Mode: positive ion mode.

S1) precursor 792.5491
87.0484 5
89.0647 6
103.0800 7
133.0876 11
146.9840 8 C4H4O4P+
147.1028 12 C7H15O3+
161.1261 5
164.0093 9
177.1106 6
184.0747 100
185.0812 6 C9H13O4+
191.1277 6 C9H19O4+
199.0923 6
651.5381 9 C43H71O4+
666.4822 5 C38H69NO6P+
728.5045 5 C43H71NO6P+ loss of C2H8O2
790.5461 6
792.5529 6
-> Likely formula C45H78NO8P ([M+H]+, ion C45H79NO8P+). Class: Glycerophospholipids. Estimated probability 0.87. Retention 587 s.

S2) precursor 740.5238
117.0911 5 C6H13O2+
129.0982 5
133.0860 19
134.0918 7
146.9879 12
147.1059 9
149.1312 9
161.1406 5
177.1180 11
184.0733 100 C5H15NO4P+
191.1288 12 C9H19O4+
203.1643 7 C11H23O3+
221.1354 6
235.1526 9 C11H23O5+
275.1739 6
323.1480 5
601.5245 8 C39H69O4+
603.5379 29 C39H71O4+
-> Best ion formula, uncertain: C41H75NO8P+. Retention 559 s.

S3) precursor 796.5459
87.0521 10
89.0657 5
101.0614 5
117.0905 8 C6H13O2+
133.0886 17
147.1009 8 C7H15O3+
159.1433 5
177.1163 7
184.0742 100 C5H15NO4P+
185.0727 7
191.1278 15 C9H19O4+
205.1451 6 C10H21O4+
399.2570 5
727.5430 6
794.5122 10
794.5438 9
794.6172 5
796.5461 8
-> Likely formula C44H78NO9P ([M+H]+, ion C44H79NO9P+). Estimated probability 0.75. Retention 542 s.

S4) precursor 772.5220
89.0630 12
93.0708 8 C7H9+
120.9702 8
131.0682 7
133.0870 9
145.1240 7
147.1057 18 C10H13N+•
164.0060 16
184.0759 100 C12H10NO+
191.1282 15 C9H19O4+
205.1448 8 C10H21O4+
235.1511 13
385.2657 10
627.5180 8
629.5369 7
729.4807 17
768.4850 12
772.5125 10
-> Best ion formula, uncertain: C45H75NO7P+. Retention 555 s.

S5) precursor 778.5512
86.1011 6
89.0676 7
133.0887 12
145.0844 5
146.9823 22
147.1072 6
184.0753 100 C12H10NO+
185.0776 7
189.1482 4 C10H21O3+
213.1118 5 C11H17O4+
385.2800 4
386.2821 4
387.2864 9
575.4971 5
597.4810 7
637.5514 9 C36H78O6P+
721.4672 11
778.5535 5 C41H81NO10P+ precursor
-> Likely the lipid PC 33:1;O2 (C41H80NO10P, [M+H]+). Estimated probability 0.73. Retention 562 s.

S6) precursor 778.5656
89.0660 6
117.0927 5
133.0880 11
145.1261 6
146.9844 21 C4H4O4P+
147.1066 12
165.0018 5
184.0746 100
185.0834 6
191.1248 7
199.0905 5
387.2903 14 C25H39O3+
481.2805 5
597.4882 18
637.5538 11
638.5399 5
719.4678 5
721.4728 11
-> Best ion formula, uncertain: C45H81NO7P+. Estimated probability 0.58. Retention 565 s.

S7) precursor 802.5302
117.0734 8
123.0481 9
133.0888 12
146.9829 59
147.1052 11 C10H13N+•
184.0749 100
185.0715 8
191.1280 8 C9H19O4+
235.1547 7 C11H23O5+
619.4690 8
621.4833 22
622.4808 14
623.4902 8
743.4542 13
745.4794 28 C43H70O8P+ loss of C3H7N
746.4764 9 C42H69NO8P+ loss of C4H8
747.4932 9 C43H72O8P+ loss of C3H5N
802.5283 6
-> Best ion formula, uncertain: C46H77NO8P+. Class: Glycerophospholipids. Estimated probability 0.82. Retention 524 s.

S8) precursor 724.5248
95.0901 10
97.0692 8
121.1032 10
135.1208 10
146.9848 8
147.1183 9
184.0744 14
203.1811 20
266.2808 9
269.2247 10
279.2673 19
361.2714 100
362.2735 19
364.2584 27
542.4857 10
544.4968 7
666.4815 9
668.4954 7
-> The ion is C41H75NO7P+. A better scan would help confirm this. Retention 526 s.

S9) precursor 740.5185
93.0730 5
133.0892 13 C9H11N+•
146.9839 20 C4H4O4P+
147.1034 6
164.0096 7
184.0742 100 C5H15NO4P+
185.0741 5
205.1455 6
249.1685 4 C12H25O5+
535.4816 5
601.5094 4
603.5323 28 C39H71O4+
681.4554 8 C38H66O8P+ loss of C3H9N
740.5197 6 C41H75NO8P+ precursor
-> Likely formula C41H74NO8P ([M+H]+, ion C41H75NO8P+). Class: Glycerophospholipids. Estimated probability 0.83. Retention 527 s.

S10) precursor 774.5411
89.0672 15
101.0618 11
109.1075 10
133.0871 15
146.9854 21 C4H4O4P+
159.1431 8
163.9906 8
164.0089 9
177.1142 21
184.0741 100 C5H15NO4P+
191.1281 16 C9H19O4+
297.1694 7
308.3169 8
385.2707 51 C18H42O6P+
386.2751 8
595.4609 29
635.5314 9
719.4686 19
-> Best ion formula, uncertain: C45H77NO7P+. Retention 529 s.

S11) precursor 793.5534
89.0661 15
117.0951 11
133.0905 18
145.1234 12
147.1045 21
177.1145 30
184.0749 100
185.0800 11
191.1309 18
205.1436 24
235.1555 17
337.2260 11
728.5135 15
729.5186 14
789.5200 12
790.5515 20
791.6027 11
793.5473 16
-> Best ion formula, uncertain: C45H79NO8P+. Retention 584 s.

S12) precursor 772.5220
115.0786 4
133.0900 11 C9H11N+•
145.9967 4
164.0095 12
184.0751 100
185.0852 4
191.1336 6
205.1412 7
227.1249 4
311.1396 4 C16H24O4P+
628.5279 5
629.5461 7
729.4823 16 C43H70O7P+ loss of C2H5N
730.4751 6
731.5138 5
772.5236 12 C45H75NO7P+ precursor
-> Best ion formula, uncertain: C45H75NO7P+. Estimated probability 0.62. Retention 587 s.

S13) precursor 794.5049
89.0652 6
129.0955 6
133.0877 13
149.1077 7
167.9747 5
175.1347 6
177.1157 8
184.0740 100
185.0769 6
189.1527 5
191.1303 13 C12H17NO+•
221.1360 5
233.1786 6
249.1746 5
257.1332 7 C20H17+
666.4872 6
792.5808 5
794.5115 24 C42H78KNO8P+ precursor
-> Best ion formula, uncertain: C42H78KNO8P+. This ion alone may not settle the call. Estimated probability 0.51. Retention 567 s.

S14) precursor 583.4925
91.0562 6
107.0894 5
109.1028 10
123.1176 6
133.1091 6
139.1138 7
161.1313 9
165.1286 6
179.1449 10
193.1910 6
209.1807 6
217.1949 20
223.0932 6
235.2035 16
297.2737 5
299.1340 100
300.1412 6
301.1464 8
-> By mass alone: 165.1286 C11H17O+, 123.1176 C9H15+. No formula scored well. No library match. Retention 569 s.

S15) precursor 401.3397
81.0765 6
91.0597 6
109.0682 11
109.1017 6 C8H13+
115.0631 6
121.0670 5
137.0605 100 C8H9O2+
138.0647 7
151.0782 15
163.0779 13
165.0945 6
177.0921 13 C11H13O2+
197.0929 6
253.1295 6
270.1238 6
-> Best ion formula, uncertain: C27H45O2+. Class: Prenol lipids. A better scan would help confirm this. Estimated probability 0.89. Retention 522 s.
Candidates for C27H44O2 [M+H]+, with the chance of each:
27% CC(=CCCC1(C)CCc2cc(O)cc(C)c2O1)CCCC(C)CCCC(C)C
73% none of these

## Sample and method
Species: Mus musculus
MS platform: maXis 4G
Study design: Mice were gavaged with vehicle or bile acids (glycocholic, taurocholic, a mix of novel phenylalanocholic, leucocholic and tyrosocholic acids, and PLT). Feces, blood and gut and liver tissues were sampled to follow bile acid metabolism and distribution.
Extract: methanol-water (7:3)
Treatment: glycocholic acid gavage
Material: feces
Title: Bile acids gavage experiment
Tags: bile acids, mice
Repository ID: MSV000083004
